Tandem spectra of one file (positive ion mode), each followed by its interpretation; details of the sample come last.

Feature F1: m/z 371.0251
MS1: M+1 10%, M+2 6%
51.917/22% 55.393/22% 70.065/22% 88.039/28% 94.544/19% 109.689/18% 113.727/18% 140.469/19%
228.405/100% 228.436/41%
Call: Ion formula probably C6H17N2O12P2+. A better scan would help confirm this. Some main peaks are unassigned, so the spectrum may be mixed. Retention time: 853 s. CE 50.

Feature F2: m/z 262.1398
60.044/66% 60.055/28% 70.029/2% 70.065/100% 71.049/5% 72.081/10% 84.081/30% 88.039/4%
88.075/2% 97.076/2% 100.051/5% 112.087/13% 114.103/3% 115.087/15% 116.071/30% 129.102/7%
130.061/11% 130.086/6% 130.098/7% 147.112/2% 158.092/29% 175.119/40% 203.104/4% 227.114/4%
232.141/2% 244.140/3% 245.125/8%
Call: Ion C10H20N3O5+, likely [M+H]+ of C10H19N3O5; structure open. Likely class: Carboxylic acids and derivatives. The spectrum may be mixed. Retention time: 853 s. CE 50.
Peak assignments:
158.092 C6H12N3O2+
130.098 C5H12N3O+
130.086 C6H12NO2+
130.061 C4H8N3O2+
129.102 C6H13N2O+
116.071 C5H10NO2+
115.087 C5H11N2O+
112.087 C5H10N3+
100.051 C3H6N3O+
88.039 C3H6NO2+
84.081 C5H10N+
72.081 C4H10N+
71.049 C4H7O+
70.065 C4H8N+
60.044 C2H6NO+

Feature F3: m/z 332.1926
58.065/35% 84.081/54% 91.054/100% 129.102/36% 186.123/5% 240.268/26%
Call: Formula candidates: C13H26N5O5+ (86% of fragment height). If right, neutral C13H25N5O5, [M+H]+. Under C13H26N5O5+: peaks explained: 186.123 C8H16N3O2+, 129.102 C6H13N2O+, 91.054 C7H7+, 84.081 C5H10N+, 58.065 C3H8N+. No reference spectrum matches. The spectrum may be mixed. Retention time: 853 s. CE 50.

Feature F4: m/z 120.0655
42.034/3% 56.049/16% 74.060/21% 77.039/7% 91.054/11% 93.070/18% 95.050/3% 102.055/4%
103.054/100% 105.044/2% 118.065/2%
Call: The ion is C4H10NO3+. The spectrum may be mixed. Retention time: 854 s. CE 50.

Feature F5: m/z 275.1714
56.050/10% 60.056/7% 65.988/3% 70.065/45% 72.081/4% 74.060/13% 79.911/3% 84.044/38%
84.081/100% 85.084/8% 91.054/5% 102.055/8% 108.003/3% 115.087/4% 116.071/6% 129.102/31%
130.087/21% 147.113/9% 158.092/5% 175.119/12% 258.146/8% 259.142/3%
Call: Ion C11H23N4O4+, likely [M+H]+ of C11H22N4O4; structure open. The spectrum may be mixed. Retention time: 855 s. CE 50.
Peak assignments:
175.119 C6H15N4O2+
158.092 C6H12N3O2+
147.113 C6H15N2O2+
130.087 C6H12NO2+
129.102 C6H13N2O+
116.071 C5H10NO2+
102.055 C4H8NO2+
91.054 C7H7+
84.081 C5H10N+
84.044 C4H6NO+
74.060 C3H8NO+
70.065 C4H8N+
56.050 C3H6N+

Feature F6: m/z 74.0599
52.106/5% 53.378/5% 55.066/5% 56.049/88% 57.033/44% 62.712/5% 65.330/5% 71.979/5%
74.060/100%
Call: The ion is C3H8NO+. Possibly formed in the source. Retention time: 856 s. CE 50.
Peak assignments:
74.060 C3H8NO+ precursor
57.033 C3H5O+
56.049 C3H6N+

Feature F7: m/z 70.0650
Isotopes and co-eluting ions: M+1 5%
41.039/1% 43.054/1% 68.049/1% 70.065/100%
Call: The ion is C4H8N+. Retention time: 856 s. CE 50.
Peak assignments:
70.065 C4H8N+ precursor
43.054 C3H7+
41.039 C3H5+

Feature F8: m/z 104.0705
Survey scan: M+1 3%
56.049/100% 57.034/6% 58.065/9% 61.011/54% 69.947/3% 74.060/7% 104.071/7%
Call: Ion C4H10NO2+, likely [M+H]+ of C4H9NO2; structure open. Retention time: 856 s. CE 50.
Candidates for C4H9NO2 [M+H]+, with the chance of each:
11% (3-aminooxetan-3-yl)methanol, NC1(CO)COC1
89% not listed
Peak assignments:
104.071 C4H10NO2+ precursor
74.060 C3H8NO+
58.065 C3H8N+
57.034 C3H5O+
56.049 C3H6N+

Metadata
MS platform: Thermo Orbitrap Exploris 240
Run type: pooled QC
Sample: material: Bacterial cells
Study: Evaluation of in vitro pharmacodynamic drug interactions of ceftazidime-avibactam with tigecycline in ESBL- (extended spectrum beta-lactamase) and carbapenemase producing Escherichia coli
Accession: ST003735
